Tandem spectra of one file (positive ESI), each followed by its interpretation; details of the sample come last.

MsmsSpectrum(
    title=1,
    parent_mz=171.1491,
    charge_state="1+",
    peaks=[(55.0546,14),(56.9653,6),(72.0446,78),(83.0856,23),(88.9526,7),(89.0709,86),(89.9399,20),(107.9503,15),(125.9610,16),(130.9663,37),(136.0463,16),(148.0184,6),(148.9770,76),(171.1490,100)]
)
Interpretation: [M+H]+ of C9H18N2O; best candidate, uncertain: 3-Cyclohexyl-1,1-dimethylurea, CN(C)C(=O)NC1CCCCC1. tR 192 s.
Ranked candidates for C9H18N2O [M+H]+: 3-Cyclohexyl-1,1-dimethylurea, CN(C)C(=O)NC1CCCCC1 (0.59); something else (0.41)
Annotated peaks: m/z 55.0546 C4H7+; m/z 72.0446 C3H6NO+ (loss of C6H13N); m/z 83.0856 C6H11+ (loss of C3H8N2O); m/z 89.0709 C3H9N2O+ (loss of C6H10); m/z 171.1490 C9H19N2O+ precursor

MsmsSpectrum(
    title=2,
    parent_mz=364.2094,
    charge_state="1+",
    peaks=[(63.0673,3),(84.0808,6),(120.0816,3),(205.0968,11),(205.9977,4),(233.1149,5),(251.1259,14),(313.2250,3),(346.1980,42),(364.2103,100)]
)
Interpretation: C18H31NNaO5+; most likely C18H31NO5 as [M+Na]+. No structure assigned. tR 199 s.
Annotated peaks: m/z 84.0808 C5H10N+; m/z 120.0816 C8H10N+; m/z 233.1149 C12H18NaO3+; m/z 251.1259 C12H20NaO4+; m/z 346.1980 C18H29NNaO4+ (loss of H2O); m/z 364.2103 C18H31NNaO5+ precursor

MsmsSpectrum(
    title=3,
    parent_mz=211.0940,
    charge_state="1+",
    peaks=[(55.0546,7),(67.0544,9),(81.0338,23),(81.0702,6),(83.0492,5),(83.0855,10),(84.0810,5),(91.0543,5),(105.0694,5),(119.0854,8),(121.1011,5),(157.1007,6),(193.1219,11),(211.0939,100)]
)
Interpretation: By mass alone: 105.0694 C8H9+, 83.0855 C6H11+, 83.0492 C5H7O+, 81.0702 C6H9+, 67.0544 C5H7+, 55.0546 C4H7+. No formula scored well. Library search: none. tR 195 s.

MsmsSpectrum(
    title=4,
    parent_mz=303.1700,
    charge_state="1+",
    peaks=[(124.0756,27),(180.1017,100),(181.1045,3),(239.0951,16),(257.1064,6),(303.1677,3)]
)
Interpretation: Best ion formula, uncertain: C17H23N2O3+. tR 189 s.
Annotated peaks: m/z 124.0756 C7H10NO+; m/z 180.1017 C10H14NO2+; m/z 303.1677 C17H23N2O3+ precursor

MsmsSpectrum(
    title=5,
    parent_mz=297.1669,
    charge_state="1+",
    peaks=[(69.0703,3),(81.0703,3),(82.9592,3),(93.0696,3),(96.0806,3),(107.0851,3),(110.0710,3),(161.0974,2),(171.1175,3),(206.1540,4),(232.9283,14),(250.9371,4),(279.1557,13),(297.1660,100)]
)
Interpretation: Losses from the precursor: H2O to 279.1557. By mass alone: 110.0710 C5H8N3+, 107.0851 C8H11+, 96.0806 C6H10N+, 93.0696 C7H9+, 81.0703 C6H9+, 69.0703 C5H9+. No formula scored well. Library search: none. tR 200 s.

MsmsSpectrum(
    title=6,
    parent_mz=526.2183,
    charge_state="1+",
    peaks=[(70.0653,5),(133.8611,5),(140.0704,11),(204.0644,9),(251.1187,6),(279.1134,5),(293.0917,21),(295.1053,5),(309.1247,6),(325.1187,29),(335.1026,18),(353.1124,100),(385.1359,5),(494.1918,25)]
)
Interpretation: Best ion formula, uncertain: C27H32N3O8+. tR 199 s.
Annotated peaks: m/z 70.0653 C4H8N+; m/z 140.0704 C7H10NO2+; m/z 204.0644 C11H10NO3+; m/z 251.1187 C16H15N2O+; m/z 279.1134 C17H15N2O2+; m/z 293.0917 C17H13N2O3+; m/z 325.1187 C18H17N2O4+; m/z 335.1026 C19H15N2O4+; m/z 353.1124 C19H17N2O5+; m/z 494.1918 C26H28N3O7+ (loss of CH4O)

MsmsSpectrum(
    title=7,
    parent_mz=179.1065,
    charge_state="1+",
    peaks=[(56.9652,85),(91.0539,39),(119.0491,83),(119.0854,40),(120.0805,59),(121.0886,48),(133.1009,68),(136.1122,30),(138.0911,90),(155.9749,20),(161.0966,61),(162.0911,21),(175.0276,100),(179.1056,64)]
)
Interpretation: Losses from the precursor: H2O to 161.0966, CH2O2 to 133.1009, C2H4O2 to 119.0854. By mass alone: 138.0911 C8H12NO+, 133.1009 C10H13+, 120.0805 C8H10N+, 119.0854 C9H11+, 91.0539 C7H7+. No formula scored well. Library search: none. tR 194 s.

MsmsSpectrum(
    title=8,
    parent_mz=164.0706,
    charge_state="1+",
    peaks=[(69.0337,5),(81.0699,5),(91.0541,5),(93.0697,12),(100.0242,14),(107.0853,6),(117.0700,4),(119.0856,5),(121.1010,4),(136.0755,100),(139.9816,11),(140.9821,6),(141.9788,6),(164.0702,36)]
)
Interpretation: The ion is C9H10NO2+. This scan alone may not settle the call. tR 192 s.
Annotated peaks: m/z 69.0337 C4H5O+ (loss of C5H5NO); m/z 81.0699 C6H9+ (loss of C3HNO2); m/z 91.0541 C7H7+ (loss of C2H3NO2); m/z 93.0697 C7H9+ (loss of C2HNO2); m/z 136.0755 C8H10NO+ (loss of CO); m/z 164.0702 C9H10NO2+ precursor

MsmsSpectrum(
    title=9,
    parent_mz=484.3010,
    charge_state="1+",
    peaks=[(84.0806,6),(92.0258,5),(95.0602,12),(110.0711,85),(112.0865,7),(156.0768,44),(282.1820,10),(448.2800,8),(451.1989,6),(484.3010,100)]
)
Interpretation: Best ion formula, uncertain: C24H42N3O7+. tR 189 s.
Annotated peaks: m/z 84.0806 C5H10N+; m/z 95.0602 C5H7N2+; m/z 110.0711 C5H8N3+; m/z 112.0865 C5H10N3+; m/z 156.0768 C6H10N3O2+; m/z 282.1820 C14H24N3O3+; m/z 448.2800 C24H38N3O5+ (loss of 2 H2O); m/z 484.3010 C24H42N3O7+ precursor

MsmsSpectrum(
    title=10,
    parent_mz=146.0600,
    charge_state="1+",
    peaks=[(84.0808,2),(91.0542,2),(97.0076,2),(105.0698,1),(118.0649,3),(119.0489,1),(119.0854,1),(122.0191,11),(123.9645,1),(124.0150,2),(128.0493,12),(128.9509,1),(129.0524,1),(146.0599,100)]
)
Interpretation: The ion is C9H8NO+. tR 191 s.

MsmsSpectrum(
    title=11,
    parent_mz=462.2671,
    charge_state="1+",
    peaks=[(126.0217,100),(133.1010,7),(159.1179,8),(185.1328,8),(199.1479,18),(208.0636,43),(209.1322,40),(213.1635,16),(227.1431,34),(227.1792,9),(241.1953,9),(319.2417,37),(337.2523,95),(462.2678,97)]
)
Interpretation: Best ion formula, uncertain: C26H40NO4S+. tR 199 s.
Annotated peaks: m/z 126.0217 C2H8NO3S+; m/z 133.1010 C10H13+; m/z 185.1328 C14H17+; m/z 199.1479 C15H19+; m/z 208.0636 C7H14NO4S+; m/z 209.1322 C16H17+; m/z 213.1635 C16H21+; m/z 227.1431 C16H19O+; m/z 227.1792 C17H23+; m/z 241.1953 C18H25+; m/z 319.2417 C24H31+; m/z 337.2523 C24H33O+; m/z 462.2678 C26H40NO4S+ precursor

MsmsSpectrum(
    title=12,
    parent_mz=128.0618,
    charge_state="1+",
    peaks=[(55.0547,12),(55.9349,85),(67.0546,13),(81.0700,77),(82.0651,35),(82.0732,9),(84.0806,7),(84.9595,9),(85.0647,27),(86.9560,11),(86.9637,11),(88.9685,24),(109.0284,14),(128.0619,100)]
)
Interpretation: By mass alone: 67.0546 C5H7+. No formula scored well. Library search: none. tR 202 s.

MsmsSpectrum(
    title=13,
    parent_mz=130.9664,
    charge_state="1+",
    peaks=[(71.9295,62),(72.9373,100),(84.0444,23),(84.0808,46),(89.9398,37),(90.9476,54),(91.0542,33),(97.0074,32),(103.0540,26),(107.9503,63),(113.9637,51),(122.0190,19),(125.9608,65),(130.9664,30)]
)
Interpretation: Probably not a sample metabolite as such: iron adduct ion, FeC2H5NO2+. tR 191 s.

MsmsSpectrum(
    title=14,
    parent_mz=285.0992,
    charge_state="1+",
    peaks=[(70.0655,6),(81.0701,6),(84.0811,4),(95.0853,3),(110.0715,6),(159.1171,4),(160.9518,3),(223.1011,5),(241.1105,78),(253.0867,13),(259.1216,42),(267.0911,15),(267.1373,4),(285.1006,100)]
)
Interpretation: Losses from the precursor: CO2 to 241.1105. By mass alone: 84.0811 C5H10N+, 81.0701 C6H9+, 70.0655 C4H8N+. No formula scored well. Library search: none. tR 202 s.

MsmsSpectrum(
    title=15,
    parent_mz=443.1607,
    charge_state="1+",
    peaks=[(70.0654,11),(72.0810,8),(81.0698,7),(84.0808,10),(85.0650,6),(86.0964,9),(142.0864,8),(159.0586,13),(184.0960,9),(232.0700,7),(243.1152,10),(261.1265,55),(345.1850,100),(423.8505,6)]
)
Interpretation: C16H32N2O8PS+; most likely C16H31N2O8PS as [M+H]+. No structure assigned. Likely class: Carboxylic acids and derivatives. tR 194 s.
Annotated peaks: m/z 70.0654 C4H8N+; m/z 72.0810 C4H10N+; m/z 81.0698 C6H9+; m/z 84.0808 C5H10N+; m/z 85.0650 C5H9O+; m/z 86.0964 C5H12N+; m/z 142.0864 C7H12NO2+; m/z 159.0586 C6H11N2OS+; m/z 184.0960 C9H14NO3+; m/z 261.1265 C11H21N2O3S+; m/z 345.1850 C16H29N2O4S+ (loss of H3PO4)

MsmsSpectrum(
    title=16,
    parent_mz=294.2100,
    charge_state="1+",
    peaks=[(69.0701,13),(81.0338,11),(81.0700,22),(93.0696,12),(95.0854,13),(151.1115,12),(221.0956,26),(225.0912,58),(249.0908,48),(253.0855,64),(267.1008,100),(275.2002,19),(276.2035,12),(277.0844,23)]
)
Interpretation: By mass alone: 93.0696 C7H9+, 81.0700 C6H9+, 81.0338 C5H5O+, 69.0701 C5H9+. No formula scored well. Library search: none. tR 203 s.

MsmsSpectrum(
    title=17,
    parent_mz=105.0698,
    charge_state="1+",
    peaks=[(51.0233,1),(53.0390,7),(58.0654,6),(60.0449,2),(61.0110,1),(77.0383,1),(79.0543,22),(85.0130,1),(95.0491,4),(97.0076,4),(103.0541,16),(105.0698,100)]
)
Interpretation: The ion is C8H9+. tR 202 s.

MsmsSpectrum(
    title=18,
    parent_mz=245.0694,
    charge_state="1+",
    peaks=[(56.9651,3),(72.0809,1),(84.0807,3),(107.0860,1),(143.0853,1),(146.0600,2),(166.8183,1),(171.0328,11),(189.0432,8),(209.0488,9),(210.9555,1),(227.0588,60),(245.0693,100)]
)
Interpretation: Likely metal adduct ion. tR 195 s.

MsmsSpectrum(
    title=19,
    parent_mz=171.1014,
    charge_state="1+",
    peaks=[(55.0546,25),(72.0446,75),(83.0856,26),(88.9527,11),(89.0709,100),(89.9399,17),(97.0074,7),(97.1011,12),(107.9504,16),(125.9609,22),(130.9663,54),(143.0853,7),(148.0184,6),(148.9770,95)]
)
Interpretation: The ion is C9H15O3+. Some main peaks are unassigned, so the spectrum may be mixed. tR 196 s.

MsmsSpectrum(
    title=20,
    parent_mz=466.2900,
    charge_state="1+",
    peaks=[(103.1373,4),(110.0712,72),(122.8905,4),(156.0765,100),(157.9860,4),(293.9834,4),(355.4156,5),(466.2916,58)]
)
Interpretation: C24H40N3O6+; most likely C24H39N3O6 as [M+H]+. No structure assigned. Likely class: Carboxylic acids and derivatives. This scan alone may not settle the call. tR 197 s.
Annotated peaks: m/z 110.0712 C5H8N3+; m/z 156.0765 C6H10N3O2+; m/z 466.2916 C24H40N3O6+ precursor

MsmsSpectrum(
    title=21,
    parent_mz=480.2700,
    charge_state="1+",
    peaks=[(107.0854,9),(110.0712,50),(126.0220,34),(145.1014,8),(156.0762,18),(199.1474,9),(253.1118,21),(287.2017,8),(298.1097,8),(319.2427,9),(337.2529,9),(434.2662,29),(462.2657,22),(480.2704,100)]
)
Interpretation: Losses from the precursor: CH2O2 to 434.2662. By mass alone: 156.0762 C6H10N3O2+, 145.1014 C11H13+, 110.0712 C5H8N3+, 107.0854 C8H11+. No formula scored well. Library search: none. tR 197 s.

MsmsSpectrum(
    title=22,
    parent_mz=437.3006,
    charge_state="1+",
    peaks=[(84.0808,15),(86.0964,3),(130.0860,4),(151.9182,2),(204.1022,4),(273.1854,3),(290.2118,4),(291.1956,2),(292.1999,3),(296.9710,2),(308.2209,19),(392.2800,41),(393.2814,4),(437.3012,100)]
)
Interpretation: Losses from the precursor: CH3NO to 392.2800. Candidate ion formulas, none certain: C24H41N2O5+ (score 0.77, explains 83%). Under C24H41N2O5+: fragments: 392.2800 C23H38NO4+, 308.2209 C18H30NO3+, 291.1956 C18H27O3+, 290.2118 C18H28NO2+, 273.1854 C18H25O2+, 204.1022 C12H14NO2+, 130.0860 C6H12NO2+, 86.0964 C5H12N+, 84.0808 C5H10N+. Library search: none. tR 188 s.

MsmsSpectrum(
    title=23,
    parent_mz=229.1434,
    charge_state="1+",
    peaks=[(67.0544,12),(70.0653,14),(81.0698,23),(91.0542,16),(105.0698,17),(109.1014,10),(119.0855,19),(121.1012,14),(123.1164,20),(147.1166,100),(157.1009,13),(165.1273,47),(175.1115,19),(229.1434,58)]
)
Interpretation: Losses from the precursor: 3 H2O to 175.1115, CH2O2 + H2O to 165.1273. By mass alone: 165.1273 C11H17O+, 123.1164 C9H15+, 121.1012 C9H13+, 109.1014 C8H13+, 81.0698 C6H9+, 70.0653 C4H8N+, 67.0544 C5H7+. No formula scored well. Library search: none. tR 201 s.

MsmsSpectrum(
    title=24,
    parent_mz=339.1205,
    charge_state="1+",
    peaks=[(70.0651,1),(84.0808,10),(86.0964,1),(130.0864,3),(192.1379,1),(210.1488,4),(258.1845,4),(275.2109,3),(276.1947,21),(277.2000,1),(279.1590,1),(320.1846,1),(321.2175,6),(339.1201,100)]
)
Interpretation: By mass alone: 130.0864 C6H12NO2+, 84.0808 C5H10N+. No formula scored well. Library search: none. tR 196 s.

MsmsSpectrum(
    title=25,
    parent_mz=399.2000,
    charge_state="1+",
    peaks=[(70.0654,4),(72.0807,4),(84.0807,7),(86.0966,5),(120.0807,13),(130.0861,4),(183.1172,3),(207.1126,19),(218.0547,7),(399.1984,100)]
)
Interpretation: By mass alone: 130.0861 C6H12NO2+, 120.0807 C8H10N+, 86.0966 C5H12N+, 84.0807 C5H10N+, 72.0807 C4H10N+, 70.0654 C4H8N+. No formula scored well. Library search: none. tR 189 s.

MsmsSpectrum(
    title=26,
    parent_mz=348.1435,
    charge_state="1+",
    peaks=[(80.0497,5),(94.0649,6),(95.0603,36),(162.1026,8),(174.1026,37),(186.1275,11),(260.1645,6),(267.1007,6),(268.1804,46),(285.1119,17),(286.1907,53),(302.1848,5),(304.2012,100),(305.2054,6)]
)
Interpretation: The ion is C18H22NO6+. This scan alone may not settle the call. Some main peaks are unassigned, so the spectrum may be mixed. tR 197 s.

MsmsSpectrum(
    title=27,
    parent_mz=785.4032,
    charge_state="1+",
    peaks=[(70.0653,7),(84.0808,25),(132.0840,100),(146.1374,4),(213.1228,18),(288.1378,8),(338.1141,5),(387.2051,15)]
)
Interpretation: Best ion formula, uncertain: C38H57N8O8S+. tR 199 s.
Annotated peaks: m/z 70.0653 C4H8N+; m/z 84.0808 C5H10N+; m/z 132.0840 C6H14NS+; m/z 213.1228 C10H17N2O3+

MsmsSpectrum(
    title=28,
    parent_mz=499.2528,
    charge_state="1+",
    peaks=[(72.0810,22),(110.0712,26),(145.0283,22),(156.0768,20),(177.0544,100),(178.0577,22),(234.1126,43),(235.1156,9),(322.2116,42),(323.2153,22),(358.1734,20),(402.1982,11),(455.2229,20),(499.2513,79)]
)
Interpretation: C24H36N4NaO6+; most likely C24H36N4O6 as [M+Na]+. No structure assigned. tR 188 s.
Annotated peaks: m/z 72.0810 C4H10N+; m/z 110.0712 C5H8N3+; m/z 145.0283 C9H5O2+; m/z 156.0768 C6H10N3O2+; m/z 177.0544 C10H9O3+; m/z 234.1126 C13H16NO3+; m/z 322.2116 C17H28N3O3+; m/z 358.1734 C17H25N3NaO4+; m/z 402.1982 C19H29N3NaO5+ (loss of C5H7NO); m/z 499.2513 C24H36N4NaO6+ precursor

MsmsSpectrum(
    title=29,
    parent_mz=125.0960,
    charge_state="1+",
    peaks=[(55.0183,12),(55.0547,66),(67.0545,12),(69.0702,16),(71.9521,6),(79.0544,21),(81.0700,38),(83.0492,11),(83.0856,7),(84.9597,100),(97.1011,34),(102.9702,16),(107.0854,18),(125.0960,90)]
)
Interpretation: C8H13O+; most likely C8H12O as [M+H]+. No structure assigned. tR 195 s.
Annotated peaks: m/z 55.0183 C3H3O+ (loss of C5H10); m/z 55.0547 C4H7+ (loss of C4H6O); m/z 67.0545 C5H7+ (loss of C3H6O); m/z 69.0702 C5H9+ (loss of C3H4O); m/z 79.0544 C6H7+ (loss of C2H6O); m/z 81.0700 C6H9+ (loss of C2H4O); m/z 83.0492 C5H7O+ (loss of C3H6); m/z 83.0856 C6H11+ (loss of C2H2O); m/z 97.1011 C7H13+ (loss of CO); m/z 107.0854 C8H11+ (loss of H2O); m/z 125.0960 C8H13O+ precursor

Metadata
Species: Mus musculus
Mass spectrometer: Q Exactive
Preparation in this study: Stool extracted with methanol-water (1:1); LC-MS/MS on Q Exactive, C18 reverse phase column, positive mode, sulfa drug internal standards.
Extract: methanol-water (1:1)
Material: stool
Sleep: ad libitum
Method: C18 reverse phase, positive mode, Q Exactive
Latitude and longitude as deposited: 42.06 N, 87.67 W
Treatment: BBS (control)
Strain: C57BL/6N
Time: post stress
Title: ONR Primary - Stool
